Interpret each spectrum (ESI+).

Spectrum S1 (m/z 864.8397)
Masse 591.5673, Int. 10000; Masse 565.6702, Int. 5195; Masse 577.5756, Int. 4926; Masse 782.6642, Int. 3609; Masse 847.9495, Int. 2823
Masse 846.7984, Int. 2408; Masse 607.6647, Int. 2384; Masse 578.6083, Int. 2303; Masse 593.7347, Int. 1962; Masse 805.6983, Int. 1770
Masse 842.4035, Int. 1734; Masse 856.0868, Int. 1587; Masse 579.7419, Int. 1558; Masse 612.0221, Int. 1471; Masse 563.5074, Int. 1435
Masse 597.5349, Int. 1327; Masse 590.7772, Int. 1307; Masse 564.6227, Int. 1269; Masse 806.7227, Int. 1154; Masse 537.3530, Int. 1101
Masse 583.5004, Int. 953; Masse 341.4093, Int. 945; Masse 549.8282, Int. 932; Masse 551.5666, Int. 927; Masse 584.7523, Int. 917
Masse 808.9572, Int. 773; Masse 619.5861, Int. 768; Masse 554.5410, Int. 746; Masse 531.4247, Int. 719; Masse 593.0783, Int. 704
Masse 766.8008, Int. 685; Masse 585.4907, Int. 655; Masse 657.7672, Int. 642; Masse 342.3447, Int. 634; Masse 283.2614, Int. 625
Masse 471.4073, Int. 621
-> Ion formula probably C55H110NO5+. Eluted at 29.4 min.

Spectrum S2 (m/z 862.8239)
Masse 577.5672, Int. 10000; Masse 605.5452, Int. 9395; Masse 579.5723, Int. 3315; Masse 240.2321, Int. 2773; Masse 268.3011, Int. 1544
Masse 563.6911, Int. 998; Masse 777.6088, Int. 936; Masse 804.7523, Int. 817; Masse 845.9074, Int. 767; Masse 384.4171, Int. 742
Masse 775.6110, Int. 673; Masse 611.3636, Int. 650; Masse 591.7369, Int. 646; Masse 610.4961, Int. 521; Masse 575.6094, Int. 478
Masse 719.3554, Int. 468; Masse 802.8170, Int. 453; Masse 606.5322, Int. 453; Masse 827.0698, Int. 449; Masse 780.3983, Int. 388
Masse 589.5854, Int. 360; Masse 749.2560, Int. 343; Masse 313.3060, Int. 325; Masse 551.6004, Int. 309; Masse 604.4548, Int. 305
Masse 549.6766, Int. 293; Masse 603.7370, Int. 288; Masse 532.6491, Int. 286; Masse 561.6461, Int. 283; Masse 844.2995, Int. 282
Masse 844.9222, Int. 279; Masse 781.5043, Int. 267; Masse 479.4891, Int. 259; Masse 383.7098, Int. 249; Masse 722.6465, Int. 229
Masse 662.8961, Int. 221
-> Ion formula probably C55H108NO5+. Eluted at 29.3 min.

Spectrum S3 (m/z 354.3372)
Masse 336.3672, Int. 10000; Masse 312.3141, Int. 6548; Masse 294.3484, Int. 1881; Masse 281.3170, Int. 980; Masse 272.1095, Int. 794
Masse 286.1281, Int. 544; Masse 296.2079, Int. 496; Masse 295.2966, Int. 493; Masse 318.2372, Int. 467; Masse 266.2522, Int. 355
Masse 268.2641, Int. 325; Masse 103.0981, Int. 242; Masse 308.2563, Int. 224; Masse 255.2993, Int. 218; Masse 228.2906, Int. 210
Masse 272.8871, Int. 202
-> Ion formula probably C22H44NO2+. A better scan would help confirm this. Much of the strong signal is not assigned to this ion. Eluted at 29.5 min.

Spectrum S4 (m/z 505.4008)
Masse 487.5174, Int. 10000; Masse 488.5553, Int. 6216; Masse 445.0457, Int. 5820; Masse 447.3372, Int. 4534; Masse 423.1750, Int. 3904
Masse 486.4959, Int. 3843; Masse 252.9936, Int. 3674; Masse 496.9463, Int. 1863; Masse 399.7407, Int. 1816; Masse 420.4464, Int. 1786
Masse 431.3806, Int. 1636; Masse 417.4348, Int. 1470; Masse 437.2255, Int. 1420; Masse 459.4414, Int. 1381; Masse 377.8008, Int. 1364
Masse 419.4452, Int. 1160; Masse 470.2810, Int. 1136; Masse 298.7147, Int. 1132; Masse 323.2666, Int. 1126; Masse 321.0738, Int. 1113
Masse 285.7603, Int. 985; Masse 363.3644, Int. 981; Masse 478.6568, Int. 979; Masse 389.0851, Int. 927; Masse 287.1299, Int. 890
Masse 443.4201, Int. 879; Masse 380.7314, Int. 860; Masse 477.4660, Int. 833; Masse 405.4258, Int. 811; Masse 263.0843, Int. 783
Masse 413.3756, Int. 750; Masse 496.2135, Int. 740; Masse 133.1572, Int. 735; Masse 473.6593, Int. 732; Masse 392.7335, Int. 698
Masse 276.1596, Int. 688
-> Ion formula probably C30H53N2O4+. A better scan would help confirm this. Much of the strong signal is not assigned to this ion. Eluted at 29.3 min.

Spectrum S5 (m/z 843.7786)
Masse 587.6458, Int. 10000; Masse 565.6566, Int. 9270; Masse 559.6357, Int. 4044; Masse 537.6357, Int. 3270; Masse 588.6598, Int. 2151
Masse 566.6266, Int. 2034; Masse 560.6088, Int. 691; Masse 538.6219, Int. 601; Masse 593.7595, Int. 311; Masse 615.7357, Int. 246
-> Ion formula probably C53H104NaO5+. This ion alone may not settle the call. Eluted at 29.5 min.

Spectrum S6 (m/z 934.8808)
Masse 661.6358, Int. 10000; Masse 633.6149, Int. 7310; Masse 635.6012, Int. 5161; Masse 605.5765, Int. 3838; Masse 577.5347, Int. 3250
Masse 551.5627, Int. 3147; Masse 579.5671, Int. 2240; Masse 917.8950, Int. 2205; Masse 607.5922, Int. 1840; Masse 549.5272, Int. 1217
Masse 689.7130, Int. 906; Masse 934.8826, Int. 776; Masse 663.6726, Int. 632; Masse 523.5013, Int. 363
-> Composition C59H116NO6+; not identified further. Eluted at 29.6 min.

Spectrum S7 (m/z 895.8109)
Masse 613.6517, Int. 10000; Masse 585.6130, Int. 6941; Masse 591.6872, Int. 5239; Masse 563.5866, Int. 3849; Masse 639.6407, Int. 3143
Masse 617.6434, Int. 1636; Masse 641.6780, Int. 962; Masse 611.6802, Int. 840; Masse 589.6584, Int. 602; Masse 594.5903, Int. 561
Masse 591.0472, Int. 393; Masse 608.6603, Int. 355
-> Ion formula probably C57H108NaO5+. This ion alone may not settle the call. Eluted at 29.4 min.

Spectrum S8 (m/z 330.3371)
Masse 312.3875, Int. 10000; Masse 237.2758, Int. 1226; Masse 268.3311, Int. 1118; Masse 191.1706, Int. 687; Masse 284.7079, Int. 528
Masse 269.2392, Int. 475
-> Ion formula probably C20H44NO2+. Much of the strong signal is not assigned to this ion. Eluted at 29.5 min.

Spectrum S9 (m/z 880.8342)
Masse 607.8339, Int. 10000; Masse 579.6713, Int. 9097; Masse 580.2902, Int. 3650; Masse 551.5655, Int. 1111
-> Ion formula probably C55H110NO6+. A better scan would help confirm this. Much of the strong signal is not assigned to this ion. Eluted at 29.1 min.

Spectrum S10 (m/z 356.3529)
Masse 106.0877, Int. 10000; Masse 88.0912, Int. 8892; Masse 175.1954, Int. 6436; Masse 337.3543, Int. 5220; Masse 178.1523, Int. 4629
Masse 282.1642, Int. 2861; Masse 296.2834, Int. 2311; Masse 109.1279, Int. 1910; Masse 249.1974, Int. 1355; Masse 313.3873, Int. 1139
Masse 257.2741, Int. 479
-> Ion formula probably C22H46NO2+. Much of the strong signal is not assigned to this ion. Eluted at 29.3 min.

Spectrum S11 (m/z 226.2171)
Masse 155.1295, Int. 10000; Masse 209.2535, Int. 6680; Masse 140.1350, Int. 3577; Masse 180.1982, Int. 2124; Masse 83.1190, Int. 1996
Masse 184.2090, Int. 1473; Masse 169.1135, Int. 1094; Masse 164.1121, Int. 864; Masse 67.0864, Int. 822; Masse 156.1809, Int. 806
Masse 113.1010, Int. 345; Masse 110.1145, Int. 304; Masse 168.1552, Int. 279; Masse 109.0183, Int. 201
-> Ion formula probably C14H28NO+. A better scan would help confirm this. Much of the strong signal is not assigned to this ion. Eluted at 29.2 min.

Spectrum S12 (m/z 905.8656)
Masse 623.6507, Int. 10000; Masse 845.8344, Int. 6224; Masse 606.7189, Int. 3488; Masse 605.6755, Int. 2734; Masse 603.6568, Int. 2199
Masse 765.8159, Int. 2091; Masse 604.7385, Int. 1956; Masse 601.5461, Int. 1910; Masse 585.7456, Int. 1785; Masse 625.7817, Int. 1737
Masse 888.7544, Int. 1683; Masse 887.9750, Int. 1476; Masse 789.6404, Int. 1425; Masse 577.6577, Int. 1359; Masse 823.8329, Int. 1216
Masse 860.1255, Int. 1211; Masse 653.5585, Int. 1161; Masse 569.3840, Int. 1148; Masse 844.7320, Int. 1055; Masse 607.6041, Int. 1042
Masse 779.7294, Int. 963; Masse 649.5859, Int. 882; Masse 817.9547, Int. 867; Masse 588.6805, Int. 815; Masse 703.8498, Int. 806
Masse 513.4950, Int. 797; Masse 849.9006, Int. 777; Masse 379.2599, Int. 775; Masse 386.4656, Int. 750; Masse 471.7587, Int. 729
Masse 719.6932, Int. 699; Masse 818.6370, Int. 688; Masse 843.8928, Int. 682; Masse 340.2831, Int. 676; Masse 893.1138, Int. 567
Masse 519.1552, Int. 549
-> Ion formula probably C57H113N2O5+. This ion alone may not settle the call. Eluted at 29.5 min.

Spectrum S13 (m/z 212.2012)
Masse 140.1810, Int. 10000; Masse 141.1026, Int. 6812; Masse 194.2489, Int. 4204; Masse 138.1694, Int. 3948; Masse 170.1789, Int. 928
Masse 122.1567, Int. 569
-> Ion formula probably C13H26NO+. Much of the strong signal is not assigned to this ion. Eluted at 29.6 min.

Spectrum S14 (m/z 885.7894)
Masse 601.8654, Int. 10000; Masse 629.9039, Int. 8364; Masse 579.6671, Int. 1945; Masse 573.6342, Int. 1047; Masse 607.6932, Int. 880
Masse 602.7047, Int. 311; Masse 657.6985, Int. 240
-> Composition C55H106NaO6+; not identified further. A better scan would help confirm this. Much of the strong signal is not assigned to this ion. Eluted at 29.2 min.

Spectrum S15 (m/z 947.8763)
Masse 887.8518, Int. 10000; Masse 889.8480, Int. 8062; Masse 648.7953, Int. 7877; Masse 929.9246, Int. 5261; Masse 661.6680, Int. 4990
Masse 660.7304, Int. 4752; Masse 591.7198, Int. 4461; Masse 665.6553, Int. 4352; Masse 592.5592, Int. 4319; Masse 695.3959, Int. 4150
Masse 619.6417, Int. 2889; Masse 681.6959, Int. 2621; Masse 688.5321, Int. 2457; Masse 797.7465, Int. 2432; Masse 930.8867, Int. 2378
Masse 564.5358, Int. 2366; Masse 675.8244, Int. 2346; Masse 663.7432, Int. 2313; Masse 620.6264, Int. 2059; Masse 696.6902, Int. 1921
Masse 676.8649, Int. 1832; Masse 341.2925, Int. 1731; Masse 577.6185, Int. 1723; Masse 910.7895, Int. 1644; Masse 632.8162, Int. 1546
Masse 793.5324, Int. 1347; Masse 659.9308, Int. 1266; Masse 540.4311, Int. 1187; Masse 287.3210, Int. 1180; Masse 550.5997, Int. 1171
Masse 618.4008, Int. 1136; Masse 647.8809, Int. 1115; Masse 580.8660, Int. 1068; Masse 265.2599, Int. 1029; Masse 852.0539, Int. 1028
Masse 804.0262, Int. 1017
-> Ion formula probably C59H115N2O6+. This ion alone may not settle the call. Eluted at 29.2 min.

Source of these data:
Sample origin: Homo sapiens
Mass spectrometer: LTQ Orbitrap Velos
Sample: treatment: viral protein orf8 plasmid; time: 48 h; strain: HEK293T; material: cells
Title: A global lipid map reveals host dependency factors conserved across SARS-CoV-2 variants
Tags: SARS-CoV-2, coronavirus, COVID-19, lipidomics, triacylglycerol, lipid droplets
